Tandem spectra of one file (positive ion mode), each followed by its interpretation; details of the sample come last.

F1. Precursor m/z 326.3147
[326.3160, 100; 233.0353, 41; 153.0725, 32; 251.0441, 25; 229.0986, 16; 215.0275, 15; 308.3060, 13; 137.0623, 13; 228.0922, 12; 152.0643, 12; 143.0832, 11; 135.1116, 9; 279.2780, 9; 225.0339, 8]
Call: Losses from the precursor: H2O to 308.3060. It comes off at 5.8 min.

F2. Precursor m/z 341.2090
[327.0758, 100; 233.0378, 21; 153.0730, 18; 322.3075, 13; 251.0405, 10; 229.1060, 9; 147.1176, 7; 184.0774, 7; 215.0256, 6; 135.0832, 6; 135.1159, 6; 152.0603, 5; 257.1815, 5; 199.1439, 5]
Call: The ion is C20H30NaO3+. This ion alone may not settle the call. Much of the strong signal is not assigned to this ion. It comes off at 5.9 min.

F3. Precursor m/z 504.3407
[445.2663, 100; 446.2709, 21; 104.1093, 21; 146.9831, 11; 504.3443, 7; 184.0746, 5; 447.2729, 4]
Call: Tentatively the lipid LPC O-16:0 (C24H52NO6P, [M+Na]+). It comes off at 6.0 min.

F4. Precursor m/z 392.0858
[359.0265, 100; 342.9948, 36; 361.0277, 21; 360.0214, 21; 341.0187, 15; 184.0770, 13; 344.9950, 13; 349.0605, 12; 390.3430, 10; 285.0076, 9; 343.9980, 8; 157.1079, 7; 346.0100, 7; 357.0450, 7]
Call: Likely siloxane background ion. A better scan would help confirm this. It comes off at 6.1 min.

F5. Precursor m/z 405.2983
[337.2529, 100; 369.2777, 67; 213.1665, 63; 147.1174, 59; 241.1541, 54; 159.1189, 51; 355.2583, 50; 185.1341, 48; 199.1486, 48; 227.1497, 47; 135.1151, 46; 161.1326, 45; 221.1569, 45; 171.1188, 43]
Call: Main product ions: 369.2777 C25H37O2+, 337.2529 C24H33O+. The ion is C25H41O4+. It comes off at 6.1 min.

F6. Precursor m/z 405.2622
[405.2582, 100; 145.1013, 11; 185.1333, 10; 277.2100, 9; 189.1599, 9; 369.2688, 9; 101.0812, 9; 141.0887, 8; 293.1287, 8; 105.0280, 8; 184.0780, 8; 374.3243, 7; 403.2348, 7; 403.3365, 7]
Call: Ion formula probably C22H38NaO5+. This ion alone may not settle the call. It comes off at 6.1 min.

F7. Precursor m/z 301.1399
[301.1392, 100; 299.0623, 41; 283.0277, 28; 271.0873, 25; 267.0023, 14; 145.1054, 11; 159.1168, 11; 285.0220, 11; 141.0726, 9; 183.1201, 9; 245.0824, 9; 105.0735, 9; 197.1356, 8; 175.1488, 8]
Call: Ion formula probably C16H22NaO4+. A better scan would help confirm this. Much of the strong signal is not assigned to this ion. It comes off at 6.3 min.

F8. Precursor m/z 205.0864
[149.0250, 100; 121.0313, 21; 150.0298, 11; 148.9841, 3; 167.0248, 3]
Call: The ion is C12H13O3+. A better scan would help confirm this. Much of the strong signal is not assigned to this ion. It comes off at 6.3 min.

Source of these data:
Source given for the study: animalia
MS platform: maXis
Preparation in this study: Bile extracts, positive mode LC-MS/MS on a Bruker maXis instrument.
Material: bile
Method: positive mode LC-MS/MS, maXis
Study: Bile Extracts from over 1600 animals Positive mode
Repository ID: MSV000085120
